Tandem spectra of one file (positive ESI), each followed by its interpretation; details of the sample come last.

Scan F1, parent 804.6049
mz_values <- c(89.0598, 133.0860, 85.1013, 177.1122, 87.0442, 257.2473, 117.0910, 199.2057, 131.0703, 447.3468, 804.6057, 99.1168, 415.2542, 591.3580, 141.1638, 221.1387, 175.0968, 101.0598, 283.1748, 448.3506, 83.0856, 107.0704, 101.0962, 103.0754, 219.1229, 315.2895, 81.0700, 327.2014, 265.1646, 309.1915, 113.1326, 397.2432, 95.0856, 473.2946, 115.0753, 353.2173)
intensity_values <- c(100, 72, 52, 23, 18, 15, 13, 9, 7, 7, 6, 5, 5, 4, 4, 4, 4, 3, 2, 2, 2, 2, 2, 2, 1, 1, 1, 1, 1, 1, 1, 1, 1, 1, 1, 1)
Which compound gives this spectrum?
C40H86NO14+; most likely C40H82O14 as [M+NH4]+. No structure assigned. Class: Organooxygen compounds. (p = 0.73). Retention time: 338 s.
Peak assignments: m/z 85.1013 C6H13+ | m/z 87.0442 C4H7O2+ | m/z 89.0598 C4H9O2+ | m/z 99.1168 C7H15+ | m/z 117.0910 C6H13O2+ | m/z 131.0703 C6H11O3+ | m/z 133.0860 C6H13O3+ | m/z 141.1638 C10H21+ | m/z 175.0968 C8H15O4+ | m/z 177.1122 C8H17O4+ | m/z 199.2057 C13H27O+ | m/z 221.1387 C10H21O5+ | m/z 257.2473 C16H33O2+ | m/z 415.2542 C18H39O10+ | m/z 591.3580 C26H55O14+ | m/z 804.6057 C40H86NO14+ precursor
Structure candidates for C40H82O14 [M+NH4]+, most likely first: 22% CCCCCCCCCCOCC(C)OCC(C)OCC(C)OCC(C)OCCOCCOCCOCCOCCOCCOCCOCCOCCO (in silico) | 78% something else

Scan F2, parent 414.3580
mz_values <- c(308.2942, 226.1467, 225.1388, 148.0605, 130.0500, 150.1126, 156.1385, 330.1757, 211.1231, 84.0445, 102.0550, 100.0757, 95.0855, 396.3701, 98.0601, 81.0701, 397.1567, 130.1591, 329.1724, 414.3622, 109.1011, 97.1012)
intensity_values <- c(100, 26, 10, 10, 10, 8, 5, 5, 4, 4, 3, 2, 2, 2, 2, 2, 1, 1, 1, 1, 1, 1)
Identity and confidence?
Tentative composition C24H48NO4+. Class: Carboxylic acids and derivatives. (p = 0.81). Retention time: 336 s.
Peak assignments: m/z 84.0445 C4H6NO+ | m/z 130.0500 C5H8NO3+ | m/z 148.0605 C5H10NO4+ | m/z 150.1126 C6H16NO3+ | m/z 156.1385 C9H18NO+ | m/z 308.2942 C20H38NO+ (loss of C4H10O3) | m/z 414.3622 C24H48NO4+ precursor

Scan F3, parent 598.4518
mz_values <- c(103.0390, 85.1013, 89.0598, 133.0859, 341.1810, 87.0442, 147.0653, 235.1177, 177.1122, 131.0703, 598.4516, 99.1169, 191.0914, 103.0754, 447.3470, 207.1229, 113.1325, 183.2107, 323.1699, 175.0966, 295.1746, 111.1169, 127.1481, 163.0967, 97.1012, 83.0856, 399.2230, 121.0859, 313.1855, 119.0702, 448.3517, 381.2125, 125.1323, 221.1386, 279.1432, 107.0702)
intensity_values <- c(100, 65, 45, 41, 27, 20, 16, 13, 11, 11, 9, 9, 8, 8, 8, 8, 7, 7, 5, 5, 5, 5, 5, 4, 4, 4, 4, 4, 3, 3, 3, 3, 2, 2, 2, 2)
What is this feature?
[M+NH4]+ of C30H60O10; a weak lead is CCCCCCCCCCCCCCOCCOCCOCCOCCOCCOCCOCCOCC(=O)O or something close to it. (p = 0.59). Retention time: 337 s.
Peak assignments: m/z 85.1013 C6H13+ | m/z 87.0442 C4H7O2+ | m/z 89.0598 C4H9O2+ | m/z 97.1012 C7H13+ | m/z 99.1169 C7H15+ | m/z 103.0390 C4H7O3+ | m/z 103.0754 C5H11O2+ | m/z 111.1169 C8H15+ | m/z 113.1325 C8H17+ | m/z 127.1481 C9H19+ | m/z 131.0703 C6H11O3+ | m/z 133.0859 C6H13O3+ | m/z 147.0653 C6H11O4+ | m/z 163.0967 C7H15O4+ | m/z 175.0966 C8H15O4+ | m/z 177.1122 C8H17O4+ | m/z 183.2107 C13H27+ | m/z 191.0914 C8H15O5+ | m/z 207.1229 C9H19O5+ | m/z 235.1177 C10H19O6+ | m/z 295.1746 C13H27O7+ | m/z 323.1699 C14H27O8+ | m/z 341.1810 C14H29O9+ | m/z 598.4516 C30H64NO10+ precursor
Structure candidates for C30H60O10 [M+NH4]+, most likely first: 59% CCCCCCCCCCCCCCOCCOCCOCCOCCOCCOCCOCCOCC(=O)O | 41% something else

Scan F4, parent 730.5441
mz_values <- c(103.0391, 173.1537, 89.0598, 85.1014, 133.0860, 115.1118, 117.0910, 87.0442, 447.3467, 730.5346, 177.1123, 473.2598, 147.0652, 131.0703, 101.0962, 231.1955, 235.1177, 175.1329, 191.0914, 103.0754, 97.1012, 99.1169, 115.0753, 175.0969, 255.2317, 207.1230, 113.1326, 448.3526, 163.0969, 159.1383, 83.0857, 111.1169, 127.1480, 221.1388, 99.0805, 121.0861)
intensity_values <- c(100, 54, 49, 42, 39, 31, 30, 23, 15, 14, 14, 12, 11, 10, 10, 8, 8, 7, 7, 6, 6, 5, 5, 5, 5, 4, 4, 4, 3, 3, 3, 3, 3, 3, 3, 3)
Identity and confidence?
Low-mass fragments fit 103.0391 C4H7O3+, 99.1169 C7H15+, 97.1012 C7H13+, 89.0598 C4H9O2+, 87.0442 C4H7O2+, 85.1014 C6H13+. Possible markers: 89.0598 (polyethylene glycol unit). Formula candidates: C40H76NO10+, score 0.34. Retention time: 335 s.

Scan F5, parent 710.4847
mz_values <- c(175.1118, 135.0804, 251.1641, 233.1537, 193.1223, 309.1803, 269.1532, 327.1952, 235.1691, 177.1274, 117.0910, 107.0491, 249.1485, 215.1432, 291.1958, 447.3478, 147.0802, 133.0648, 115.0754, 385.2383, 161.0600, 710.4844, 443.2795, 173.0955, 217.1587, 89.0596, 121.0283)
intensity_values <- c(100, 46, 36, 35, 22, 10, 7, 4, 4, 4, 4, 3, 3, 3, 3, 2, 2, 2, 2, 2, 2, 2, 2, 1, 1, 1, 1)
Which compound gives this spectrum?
[M+NH4]+ of C39H64O10; a weak lead is CCC(c1ccc(OCC(C)OCC(C)OCC(C)OCC(C)O)cc1)c1ccc(OCC(C)OCC(C)OCC(C)OCC(C)O)cc1 or something close to it. (p = 0.50). Retention time: 326 s.
Peak assignments: m/z 135.0804 C9H11O+ | m/z 175.1118 C12H15O+ | m/z 177.1274 C12H17O+ | m/z 193.1223 C12H17O2+ | m/z 233.1537 C15H21O2+ | m/z 235.1691 C15H23O2+ | m/z 251.1641 C15H23O3+ | m/z 269.1532 C18H21O2+ | m/z 327.1952 C21H27O3+ | m/z 710.4844 C39H68NO10+ precursor

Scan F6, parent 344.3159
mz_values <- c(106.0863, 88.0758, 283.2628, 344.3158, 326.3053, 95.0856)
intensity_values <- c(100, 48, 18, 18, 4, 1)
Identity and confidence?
Likely N,N-bis(2-hydroxyethyl)hexadecanamide, CCCCCCCCCCCCCCCC(=O)N(CCO)CCO or a close isomer (C20H41NO3, [M+H]+). (p = 0.78). Retention time: 330 s.
Peak assignments: m/z 88.0758 C4H10NO+ | m/z 106.0863 C4H12NO2+ | m/z 283.2628 C18H35O2+ (loss of C2H7NO) | m/z 344.3158 C20H42NO3+ precursor
Structure candidates for C20H41NO3 [M+H]+, most likely first: 78% N,N-bis(2-hydroxyethyl)hexadecanamide, CCCCCCCCCCCCCCCC(=O)N(CCO)CCO | 22% something else

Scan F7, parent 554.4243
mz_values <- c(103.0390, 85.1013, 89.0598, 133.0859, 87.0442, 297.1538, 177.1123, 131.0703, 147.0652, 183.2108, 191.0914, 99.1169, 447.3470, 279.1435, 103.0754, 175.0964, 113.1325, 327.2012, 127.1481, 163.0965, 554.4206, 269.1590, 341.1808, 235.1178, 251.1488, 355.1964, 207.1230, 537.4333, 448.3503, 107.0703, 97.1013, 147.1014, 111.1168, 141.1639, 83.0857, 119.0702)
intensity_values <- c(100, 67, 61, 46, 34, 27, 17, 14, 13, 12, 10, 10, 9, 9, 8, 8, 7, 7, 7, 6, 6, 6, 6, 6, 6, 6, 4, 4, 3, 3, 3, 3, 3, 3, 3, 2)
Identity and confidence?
C28H60NO9+; most likely C28H56O9 as [M+NH4]+. No structure assigned. (p = 0.76). Retention time: 339 s.
Peak assignments: m/z 85.1013 C6H13+ | m/z 87.0442 C4H7O2+ | m/z 89.0598 C4H9O2+ | m/z 99.1169 C7H15+ | m/z 103.0390 C4H7O3+ | m/z 103.0754 C5H11O2+ | m/z 113.1325 C8H17+ | m/z 127.1481 C9H19+ | m/z 131.0703 C6H11O3+ | m/z 133.0859 C6H13O3+ | m/z 147.0652 C6H11O4+ | m/z 163.0965 C7H15O4+ | m/z 175.0964 C8H15O4+ | m/z 177.1123 C8H17O4+ | m/z 183.2108 C13H27+ | m/z 191.0914 C8H15O5+ | m/z 207.1230 C9H19O5+ | m/z 235.1178 C10H19O6+ | m/z 251.1488 C11H23O6+ | m/z 269.1590 C11H25O7+ | m/z 279.1435 C12H23O7+ | m/z 297.1538 C12H25O8+ | m/z 327.2012 C14H31O8+ | m/z 341.1808 C14H29O9+ | m/z 355.1964 C15H31O9+ (loss of C13H29N) | m/z 554.4206 C28H60NO9+ precursor
Structure candidates for C28H56O9 [M+NH4]+, most likely first: 36% CCCCCCCCCCCCCCOCCOCCOCCOCCOCCOCCOCC(=O)O | 10% CCCCCCCCCCCCC(C)OCCOCCOCCOCCOCCOCCOCC(=O)O | 54% something else

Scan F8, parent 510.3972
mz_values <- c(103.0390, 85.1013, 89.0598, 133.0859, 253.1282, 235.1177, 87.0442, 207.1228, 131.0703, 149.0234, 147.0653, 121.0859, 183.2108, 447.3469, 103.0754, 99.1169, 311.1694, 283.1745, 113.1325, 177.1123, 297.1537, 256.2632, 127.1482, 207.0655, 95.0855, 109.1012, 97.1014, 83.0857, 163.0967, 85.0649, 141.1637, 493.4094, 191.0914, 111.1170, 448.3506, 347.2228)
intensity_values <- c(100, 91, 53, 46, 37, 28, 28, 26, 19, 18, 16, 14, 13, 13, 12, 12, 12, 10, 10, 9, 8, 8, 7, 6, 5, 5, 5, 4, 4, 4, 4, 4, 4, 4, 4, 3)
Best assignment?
C26H56NO8+; most likely C26H52O8 as [M+NH4]+. No structure assigned. (p = 0.89). Retention time: 339 s.
Peak assignments: m/z 83.0857 C6H11+ | m/z 85.0649 C5H9O+ | m/z 85.1013 C6H13+ | m/z 87.0442 C4H7O2+ | m/z 89.0598 C4H9O2+ | m/z 95.0855 C7H11+ | m/z 97.1014 C7H13+ | m/z 99.1169 C7H15+ | m/z 103.0390 C4H7O3+ | m/z 103.0754 C5H11O2+ | m/z 109.1012 C8H13+ | m/z 113.1325 C8H17+ | m/z 121.0859 C5H13O3+ | m/z 127.1482 C9H19+ | m/z 131.0703 C6H11O3+ | m/z 133.0859 C6H13O3+ | m/z 141.1637 C10H21+ | m/z 147.0653 C6H11O4+ | m/z 149.0234 C8H5O3+ | m/z 163.0967 C7H15O4+ | m/z 177.1123 C8H17O4+ | m/z 183.2108 C13H27+ | m/z 207.1228 C9H19O5+ | m/z 235.1177 C10H19O6+ | m/z 253.1282 C10H21O7+ | m/z 256.2632 C16H34NO+ | m/z 283.1745 C12H27O7+ | m/z 297.1537 C12H25O8+ | m/z 311.1694 C13H27O8+ (loss of C13H29N)
Structure candidates for C26H52O8 [M+NH4]+, most likely first: 13% CCCCCCCCCCCCCCOCCOCCOCCOCCOCCOCC(=O)O | 87% something else

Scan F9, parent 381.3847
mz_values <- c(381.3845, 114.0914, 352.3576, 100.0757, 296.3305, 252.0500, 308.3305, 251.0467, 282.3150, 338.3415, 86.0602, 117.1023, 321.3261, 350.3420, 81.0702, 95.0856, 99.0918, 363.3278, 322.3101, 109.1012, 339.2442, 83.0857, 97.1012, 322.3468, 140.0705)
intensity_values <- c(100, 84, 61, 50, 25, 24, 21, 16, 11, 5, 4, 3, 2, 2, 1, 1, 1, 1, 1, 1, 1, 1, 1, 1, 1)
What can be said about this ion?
Tentative composition C24H49N2O+. (p = 0.67). Retention time: 334 s.
Peak assignments: m/z 86.0602 C4H8NO+ | m/z 100.0757 C5H10NO+ | m/z 114.0914 C6H12NO+ | m/z 282.3150 C19H40N+ (loss of C5H9NO) | m/z 296.3305 C20H42N+ (loss of C4H7NO) | m/z 308.3305 C21H42N+ (loss of C3H7NO) | m/z 338.3415 C22H44NO+ (loss of C2H5N) | m/z 352.3576 C23H46NO+ (loss of CH3N) | m/z 381.3845 C24H49N2O+ precursor

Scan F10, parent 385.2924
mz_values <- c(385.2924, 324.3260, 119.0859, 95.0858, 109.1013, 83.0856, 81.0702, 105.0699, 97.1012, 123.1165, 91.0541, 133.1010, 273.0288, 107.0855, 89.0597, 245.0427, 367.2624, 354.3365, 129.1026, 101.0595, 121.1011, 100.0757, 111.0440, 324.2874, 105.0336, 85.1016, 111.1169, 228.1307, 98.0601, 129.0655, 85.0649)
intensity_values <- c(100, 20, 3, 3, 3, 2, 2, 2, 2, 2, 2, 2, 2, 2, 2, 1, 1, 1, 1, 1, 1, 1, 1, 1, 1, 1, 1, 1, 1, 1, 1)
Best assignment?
Composition C20H42NaO5+; not identified further. This ion alone may not settle the call. Retention time: 332 s.

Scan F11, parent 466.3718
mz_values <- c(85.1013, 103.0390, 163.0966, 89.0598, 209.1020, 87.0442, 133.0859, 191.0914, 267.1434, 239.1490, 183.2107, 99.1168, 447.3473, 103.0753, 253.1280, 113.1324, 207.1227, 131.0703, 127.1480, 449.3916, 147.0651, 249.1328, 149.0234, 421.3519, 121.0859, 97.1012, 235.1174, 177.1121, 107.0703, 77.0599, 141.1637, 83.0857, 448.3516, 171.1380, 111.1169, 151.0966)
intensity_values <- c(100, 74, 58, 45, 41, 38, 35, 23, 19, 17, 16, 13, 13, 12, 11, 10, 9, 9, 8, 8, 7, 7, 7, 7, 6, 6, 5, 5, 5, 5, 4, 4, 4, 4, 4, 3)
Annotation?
Tentative composition C24H52NO7+. (p = 0.52). Retention time: 339 s.
Peak assignments: m/z 77.0599 C3H9O2+ | m/z 83.0857 C6H11+ | m/z 85.1013 C6H13+ | m/z 87.0442 C4H7O2+ | m/z 97.1012 C7H13+ | m/z 99.1168 C7H15+ | m/z 103.0390 C4H7O3+ | m/z 103.0753 C5H11O2+ | m/z 107.0703 C4H11O3+ | m/z 113.1324 C8H17+ | m/z 121.0859 C5H13O3+ | m/z 127.1480 C9H19+ | m/z 131.0703 C6H11O3+ | m/z 141.1637 C10H21+ | m/z 147.0651 C6H11O4+ | m/z 163.0966 C7H15O4+ | m/z 183.2107 C13H27+ | m/z 191.0914 C8H15O5+ | m/z 207.1227 C9H19O5+ | m/z 209.1020 C8H17O6+ | m/z 235.1174 C10H19O6+ | m/z 239.1490 C10H23O6+ | m/z 249.1328 C11H21O6+ | m/z 253.1280 C10H21O7+ | m/z 267.1434 C11H23O7+ (loss of C13H29N) | m/z 421.3519 C23H49O6+ (loss of CH3NO)
Structure candidates for C24H48O7 [M+NH4]+, most likely first: 31% CCCCCCCCCCCCCCOCCOCCOCCOCCOCC(=O)O | 69% something else

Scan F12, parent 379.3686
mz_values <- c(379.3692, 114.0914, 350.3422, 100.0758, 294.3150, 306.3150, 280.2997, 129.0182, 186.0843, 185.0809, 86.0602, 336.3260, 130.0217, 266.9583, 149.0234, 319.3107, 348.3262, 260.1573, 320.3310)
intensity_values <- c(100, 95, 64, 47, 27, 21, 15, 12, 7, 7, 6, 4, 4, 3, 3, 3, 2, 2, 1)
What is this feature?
C24H47N2O+; most likely C24H46N2O as [M+H]+. No structure assigned. (p = 0.80). Retention time: 321 s.
Peak assignments: m/z 86.0602 C4H8NO+ | m/z 100.0758 C5H10NO+ | m/z 114.0914 C6H12NO+ | m/z 280.2997 C19H38N+ (loss of C5H9NO) | m/z 294.3150 C20H40N+ (loss of C4H7NO) | m/z 306.3150 C21H40N+ (loss of C3H7NO) | m/z 336.3260 C22H42NO+ (loss of C2H5N) | m/z 350.3422 C23H44NO+ (loss of CH3N) | m/z 379.3692 C24H47N2O+ precursor

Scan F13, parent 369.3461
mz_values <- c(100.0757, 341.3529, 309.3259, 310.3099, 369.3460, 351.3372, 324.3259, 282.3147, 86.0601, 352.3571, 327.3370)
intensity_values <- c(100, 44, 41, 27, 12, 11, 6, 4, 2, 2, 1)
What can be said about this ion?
Precursor loses H2O to 351.3372, CO to 341.3529, C2H4O2 to 309.3259. Formula candidates: C22H45N2O2+, score 0.86. If right, neutral C22H44N2O2, [M+H]+. Under C22H45N2O2+: assigned ions: 351.3372 C22H43N2O+, 341.3529 C21H45N2O+, 324.3259 C21H42NO+, 310.3099 C20H40NO+, 309.3259 C20H41N2+, 100.0757 C5H10NO+. Retention time: 341 s.

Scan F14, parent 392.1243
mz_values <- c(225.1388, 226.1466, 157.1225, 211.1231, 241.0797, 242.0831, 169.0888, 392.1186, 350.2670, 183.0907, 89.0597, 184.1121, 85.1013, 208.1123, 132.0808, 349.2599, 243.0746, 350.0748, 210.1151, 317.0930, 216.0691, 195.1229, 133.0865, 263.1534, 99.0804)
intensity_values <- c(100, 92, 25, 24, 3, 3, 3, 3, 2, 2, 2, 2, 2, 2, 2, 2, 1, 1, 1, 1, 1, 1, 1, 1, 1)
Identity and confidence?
Formula candidates: C21H18N3O5+, score 0.48. Retention time: 332 s.

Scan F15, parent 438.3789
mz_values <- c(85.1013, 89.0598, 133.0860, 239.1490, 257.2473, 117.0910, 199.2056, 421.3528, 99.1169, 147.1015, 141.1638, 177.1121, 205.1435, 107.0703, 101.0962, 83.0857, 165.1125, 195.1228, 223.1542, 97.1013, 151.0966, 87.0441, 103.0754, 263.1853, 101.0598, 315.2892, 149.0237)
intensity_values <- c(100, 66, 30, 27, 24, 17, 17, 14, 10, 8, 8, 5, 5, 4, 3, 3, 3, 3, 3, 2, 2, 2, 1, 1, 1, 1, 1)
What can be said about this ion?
[M+NH4]+ of C23H48O6; a weak lead is 2-[2-[2-[2-(2-tridecoxyethoxy)ethoxy]ethoxy]ethoxy]ethanol, CCCCCCCCCCCCCOCCOCCOCCOCCOCCO or something close to it. (p = 0.52). Retention time: 336 s.
Peak assignments: m/z 85.1013 C6H13+ | m/z 99.1169 C7H15+ | m/z 107.0703 C4H11O3+ | m/z 117.0910 C6H13O2+ | m/z 141.1638 C10H21+ | m/z 147.1015 C7H15O3+ | m/z 199.2056 C13H27O+ | m/z 205.1435 C10H21O4+ | m/z 239.1490 C10H23O6+ (loss of C13H29N) | m/z 421.3528 C23H49O6+ (loss of NH3)
Structure candidates for C23H48O6 [M+NH4]+, most likely first: 29% 2-[2-[2-[2-(2-tridecoxyethoxy)ethoxy]ethoxy]ethoxy]ethanol, CCCCCCCCCCCCCOCCOCCOCCOCCOCCO | 71% something else

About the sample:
Organism or sample type: Amycolatopsis
Acquired on: Q-Exactive
Preparation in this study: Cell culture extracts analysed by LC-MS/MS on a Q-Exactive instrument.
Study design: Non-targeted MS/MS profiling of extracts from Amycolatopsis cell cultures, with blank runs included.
Material: cell culture extract
Method: Q-Exactive LC-MS/MS
Data set: Amycolatopsis Extracts
Repository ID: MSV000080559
